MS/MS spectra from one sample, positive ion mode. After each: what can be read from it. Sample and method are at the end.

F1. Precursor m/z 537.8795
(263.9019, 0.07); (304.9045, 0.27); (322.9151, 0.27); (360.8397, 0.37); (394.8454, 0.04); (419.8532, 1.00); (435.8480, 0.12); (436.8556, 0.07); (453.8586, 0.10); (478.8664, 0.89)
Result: Likely inorganic or metal-containing ion. RT 7.3 min.

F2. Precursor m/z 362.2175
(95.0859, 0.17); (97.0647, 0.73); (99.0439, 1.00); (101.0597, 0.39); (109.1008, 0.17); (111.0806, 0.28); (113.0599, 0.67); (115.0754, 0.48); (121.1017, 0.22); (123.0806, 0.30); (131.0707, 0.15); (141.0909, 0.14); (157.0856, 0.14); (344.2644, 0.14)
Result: C17H32NO7+; most likely C17H28O7 as [M+NH4]+. No structure assigned. RT 7.2 min.
Peak formulas, by exact mass: m/z 157.0856 C8H13O3+ | m/z 141.0909 C8H13O2+ | m/z 131.0707 C6H11O3+ | m/z 123.0806 C8H11O+ | m/z 121.1017 C9H13+ | m/z 115.0754 C6H11O2+ | m/z 113.0599 C6H9O2+ | m/z 111.0806 C7H11O+ | m/z 109.1008 C8H13+ | m/z 101.0597 C5H9O2+ | m/z 99.0439 C5H7O2+ | m/z 97.0647 C6H9O+ | m/z 95.0859 C7H11+

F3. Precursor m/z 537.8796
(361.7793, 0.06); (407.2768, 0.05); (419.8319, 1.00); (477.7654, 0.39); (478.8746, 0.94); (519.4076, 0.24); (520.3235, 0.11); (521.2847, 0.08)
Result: Likely inorganic or metal-containing ion. RT 7.4 min.

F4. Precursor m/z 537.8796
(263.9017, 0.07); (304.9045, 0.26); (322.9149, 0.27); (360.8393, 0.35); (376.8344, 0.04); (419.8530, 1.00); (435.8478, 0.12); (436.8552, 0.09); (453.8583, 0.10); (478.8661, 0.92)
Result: Likely inorganic or metal-containing ion. RT 7.4 min.

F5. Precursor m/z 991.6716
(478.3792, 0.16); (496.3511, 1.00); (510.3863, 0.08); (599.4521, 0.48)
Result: Composition C48H101N2O14P2+; not identified further. A better scan would help confirm this. RT 7.7 min.
Peak formulas, by exact mass: m/z 599.4521 C34H63O8+

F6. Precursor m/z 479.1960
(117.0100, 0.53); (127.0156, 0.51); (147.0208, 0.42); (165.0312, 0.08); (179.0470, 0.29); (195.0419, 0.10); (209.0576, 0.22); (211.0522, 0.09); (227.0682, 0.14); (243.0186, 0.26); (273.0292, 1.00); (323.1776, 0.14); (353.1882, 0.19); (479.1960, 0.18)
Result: C21H37O8P2+; most likely C21H36O8P2 as [M+H]+. No structure assigned. RT 6.6 min.
Chance of each structure for C21H36O8P2 [M+H]+: COP(=O)(OC)OCC1(CO)COP(Oc2ccc(C(C)(C)C)cc2C(C)(C)C)OC1 (in silico), p=0.13 | not listed, p=0.87
Peak formulas, by exact mass: m/z 479.1960 C21H37O8P2+ precursor | m/z 353.1882 C19H30O4P+ | m/z 323.1776 C18H28O3P+ | m/z 273.0292 C7H15O7P2+ | m/z 243.0186 C6H13O6P2+ | m/z 211.0522 C10H12O3P+ | m/z 209.0576 C7H14O5P+ | m/z 195.0419 C6H12O5P+ | m/z 179.0470 C6H12O4P+ | m/z 165.0312 C5H10O4P+ | m/z 147.0208 C5H8O3P+ | m/z 127.0156 C2H8O4P+

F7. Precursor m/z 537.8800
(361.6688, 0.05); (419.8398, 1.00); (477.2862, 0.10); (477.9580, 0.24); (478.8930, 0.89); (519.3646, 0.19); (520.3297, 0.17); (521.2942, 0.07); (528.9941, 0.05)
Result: Likely inorganic or metal-containing ion. RT 7.0 min.

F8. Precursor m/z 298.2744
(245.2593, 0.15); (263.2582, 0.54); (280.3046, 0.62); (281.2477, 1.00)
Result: Tentative composition C18H36NO2+. RT 6.7 min.

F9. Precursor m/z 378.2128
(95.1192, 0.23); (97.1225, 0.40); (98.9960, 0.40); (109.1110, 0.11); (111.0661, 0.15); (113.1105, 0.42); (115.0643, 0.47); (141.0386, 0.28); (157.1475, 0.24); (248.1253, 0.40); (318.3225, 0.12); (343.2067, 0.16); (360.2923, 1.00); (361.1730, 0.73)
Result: Tentative composition C17H32NO8+. A better scan would help confirm this. RT 7.0 min.

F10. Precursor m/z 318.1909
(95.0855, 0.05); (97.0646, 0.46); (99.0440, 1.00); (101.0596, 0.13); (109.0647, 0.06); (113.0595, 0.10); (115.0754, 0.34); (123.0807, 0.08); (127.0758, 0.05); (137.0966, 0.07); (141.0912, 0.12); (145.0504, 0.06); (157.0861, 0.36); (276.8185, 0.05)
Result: C15H28NO6+; most likely C15H24O6 as [M+NH4]+. No structure assigned. RT 7.1 min.
Chance of each structure for C15H24O6 [M+NH4]+: CC=COC1C(C2COC(C)(C)O2)OC2OC(C)(C)OC21, p=0.11 | not listed, p=0.89
Peak formulas, by exact mass: m/z 157.0861 C8H13O3+ | m/z 145.0504 C6H9O4+ | m/z 141.0912 C8H13O2+ | m/z 137.0966 C9H13O+ | m/z 127.0758 C7H11O2+ | m/z 123.0807 C8H11O+ | m/z 115.0754 C6H11O2+ | m/z 113.0595 C6H9O2+ | m/z 109.0647 C7H9O+ | m/z 101.0596 C5H9O2+ | m/z 99.0440 C5H7O2+ | m/z 97.0646 C6H9O+ | m/z 95.0855 C7H11+

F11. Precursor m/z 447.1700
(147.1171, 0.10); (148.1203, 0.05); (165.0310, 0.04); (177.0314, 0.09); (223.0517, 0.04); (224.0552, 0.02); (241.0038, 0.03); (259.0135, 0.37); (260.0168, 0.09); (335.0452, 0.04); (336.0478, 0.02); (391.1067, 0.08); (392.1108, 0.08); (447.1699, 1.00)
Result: Losses from the precursor: C4H8 to 391.1067. Small ions: 147.1171 C11H15+. RT 6.8 min.

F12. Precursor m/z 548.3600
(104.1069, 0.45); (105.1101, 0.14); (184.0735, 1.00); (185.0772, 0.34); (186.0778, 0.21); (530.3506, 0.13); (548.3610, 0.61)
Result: Losses from the precursor: H2O to 530.3506. Small ions: 104.1069 C5H14NO+. Often a marker: 104.1069 (choline); isomers are possible. RT 7.4 min.

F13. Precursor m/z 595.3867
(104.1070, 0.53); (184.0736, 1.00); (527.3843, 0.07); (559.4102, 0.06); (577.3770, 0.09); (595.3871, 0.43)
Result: Formula candidates: C33H56ClN2O5+ (100% of fragment height). Small ions: 104.1070 C5H14NO+. Often a marker: 104.1070 (choline); isomers are possible. RT 6.7 min.

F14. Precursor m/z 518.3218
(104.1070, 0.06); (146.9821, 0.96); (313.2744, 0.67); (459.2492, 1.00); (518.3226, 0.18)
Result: Tentatively the lipid LPC 16:0 (C24H50NO7P, [M+Na]+). RT 7.4 min.
Peak formulas, by exact mass: m/z 518.3226 C24H50NNaO7P+ precursor | m/z 459.2492 C21H41NaO7P+ (C3H9N lost) | m/z 313.2744 C19H37O3+ | m/z 146.9821 C2H5NaO4P+ | m/z 104.1070 C5H14NO+

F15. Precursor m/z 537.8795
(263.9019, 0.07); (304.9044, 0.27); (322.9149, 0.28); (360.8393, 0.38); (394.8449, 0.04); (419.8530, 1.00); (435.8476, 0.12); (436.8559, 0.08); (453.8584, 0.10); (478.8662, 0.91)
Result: Likely inorganic or metal-containing ion. RT 7.7 min.

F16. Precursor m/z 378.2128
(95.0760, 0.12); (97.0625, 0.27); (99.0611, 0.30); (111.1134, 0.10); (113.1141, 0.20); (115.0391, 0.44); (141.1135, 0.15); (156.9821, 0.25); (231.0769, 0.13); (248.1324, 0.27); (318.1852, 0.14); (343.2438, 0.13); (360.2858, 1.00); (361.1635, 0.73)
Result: Small ions: 141.1135 C6H13N4+, 115.0391 C5H7O3+. RT 6.6 min.

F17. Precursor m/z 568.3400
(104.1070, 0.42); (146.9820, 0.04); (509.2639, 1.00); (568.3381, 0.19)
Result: C28H52NNaO7P+; most likely C28H52NO7P as [M+Na]+. No structure assigned. Likely class: Glycerophospholipids. RT 7.4 min.
Peak formulas, by exact mass: m/z 568.3381 C28H52NNaO7P+ precursor | m/z 509.2639 C25H43NaO7P+ (C3H9N lost) | m/z 146.9820 C2H5NaO4P+ | m/z 104.1070 C5H14NO+

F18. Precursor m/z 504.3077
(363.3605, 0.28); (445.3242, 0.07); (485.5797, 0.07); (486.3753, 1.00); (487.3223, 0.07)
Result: Composition C25H47NO7P+; not identified further. A better scan would help confirm this. RT 7.5 min.

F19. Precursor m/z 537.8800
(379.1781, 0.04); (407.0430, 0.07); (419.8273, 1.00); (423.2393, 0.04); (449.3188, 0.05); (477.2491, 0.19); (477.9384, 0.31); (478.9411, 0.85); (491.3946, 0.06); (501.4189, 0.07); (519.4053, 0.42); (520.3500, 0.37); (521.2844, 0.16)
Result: Likely inorganic or metal-containing ion. A better scan would help confirm this. RT 7.2 min.

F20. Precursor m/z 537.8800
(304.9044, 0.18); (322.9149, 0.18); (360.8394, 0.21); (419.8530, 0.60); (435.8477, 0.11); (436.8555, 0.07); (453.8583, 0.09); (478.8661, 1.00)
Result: Likely inorganic or metal-containing ion. RT 7.0 min.

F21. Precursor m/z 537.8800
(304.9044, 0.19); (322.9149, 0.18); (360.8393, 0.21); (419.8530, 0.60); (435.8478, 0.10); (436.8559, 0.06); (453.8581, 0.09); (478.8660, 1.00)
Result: Likely inorganic or metal-containing ion. RT 7.2 min.

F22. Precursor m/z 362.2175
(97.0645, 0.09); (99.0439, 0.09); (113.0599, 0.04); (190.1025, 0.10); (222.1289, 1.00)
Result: Composition C17H32NO7+; not identified further. A better scan would help confirm this. Much of the strong signal is not assigned to this ion. RT 7.5 min.

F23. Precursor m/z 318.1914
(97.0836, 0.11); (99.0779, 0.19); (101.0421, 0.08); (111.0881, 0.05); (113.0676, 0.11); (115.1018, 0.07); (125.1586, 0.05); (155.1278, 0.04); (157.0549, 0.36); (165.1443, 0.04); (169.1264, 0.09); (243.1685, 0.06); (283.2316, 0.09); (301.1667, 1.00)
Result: Composition C15H28NO6+; not identified further. A better scan would help confirm this. RT 6.6 min.

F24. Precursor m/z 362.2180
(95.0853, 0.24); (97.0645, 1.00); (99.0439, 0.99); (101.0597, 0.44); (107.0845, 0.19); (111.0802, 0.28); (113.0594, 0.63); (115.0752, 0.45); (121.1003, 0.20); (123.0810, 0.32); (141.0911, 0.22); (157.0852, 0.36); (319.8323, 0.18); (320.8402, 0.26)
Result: C17H32NO7+; most likely C17H28O7 as [M+NH4]+. No structure assigned. RT 7.1 min.
Peak formulas, by exact mass: m/z 157.0852 C8H13O3+ | m/z 141.0911 C8H13O2+ | m/z 123.0810 C8H11O+ | m/z 121.1003 C9H13+ | m/z 115.0752 C6H11O2+ | m/z 113.0594 C6H9O2+ | m/z 111.0802 C7H11O+ | m/z 101.0597 C5H9O2+ | m/z 99.0439 C5H7O2+ | m/z 97.0645 C6H9O+ | m/z 95.0853 C7H11+

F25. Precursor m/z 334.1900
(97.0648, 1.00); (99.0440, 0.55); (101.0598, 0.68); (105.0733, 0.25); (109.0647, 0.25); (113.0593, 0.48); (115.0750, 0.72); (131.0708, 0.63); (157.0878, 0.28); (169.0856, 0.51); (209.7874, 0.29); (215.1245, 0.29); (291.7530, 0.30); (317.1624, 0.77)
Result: Small ions: 131.0708 C6H11O3+, 109.0647 C7H9O+, 101.0598 C5H9O2+, 99.0440 C5H7O2+, 97.0648 C6H9O+. RT 7.1 min.

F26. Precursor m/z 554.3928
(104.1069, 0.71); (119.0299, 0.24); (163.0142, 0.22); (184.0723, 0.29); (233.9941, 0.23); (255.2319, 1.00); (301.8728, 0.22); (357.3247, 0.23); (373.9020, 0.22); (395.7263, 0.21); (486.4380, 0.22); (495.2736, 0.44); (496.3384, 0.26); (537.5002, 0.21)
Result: Tentative composition C26H57N3O7P+. A better scan would help confirm this. RT 7.7 min.

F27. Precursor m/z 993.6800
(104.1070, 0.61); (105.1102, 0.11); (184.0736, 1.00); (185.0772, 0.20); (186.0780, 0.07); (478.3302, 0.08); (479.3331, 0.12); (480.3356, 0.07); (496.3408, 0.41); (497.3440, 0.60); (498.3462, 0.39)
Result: Tentative composition C48H101N2O14P2+. The selected precursor is its M+2 isotope peak. RT 7.6 min.

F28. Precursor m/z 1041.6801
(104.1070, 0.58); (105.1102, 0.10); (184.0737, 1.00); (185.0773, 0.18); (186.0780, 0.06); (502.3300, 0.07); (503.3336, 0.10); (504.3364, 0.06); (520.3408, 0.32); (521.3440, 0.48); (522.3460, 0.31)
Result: Tentative composition C52H101N2O14P2+. The selected precursor is its M+2 isotope peak. RT 6.9 min.

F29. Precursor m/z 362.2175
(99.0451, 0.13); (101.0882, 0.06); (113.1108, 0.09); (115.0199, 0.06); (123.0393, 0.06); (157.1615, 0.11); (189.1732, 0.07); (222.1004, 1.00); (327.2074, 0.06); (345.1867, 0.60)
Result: Composition C17H32NO7+; not identified further. A better scan would help confirm this. RT 7.5 min.

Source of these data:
MS platform: LTQ Velos ETD
Method: LC-MS/MS lipidomics positive mode
Run type: pooled QC
Title: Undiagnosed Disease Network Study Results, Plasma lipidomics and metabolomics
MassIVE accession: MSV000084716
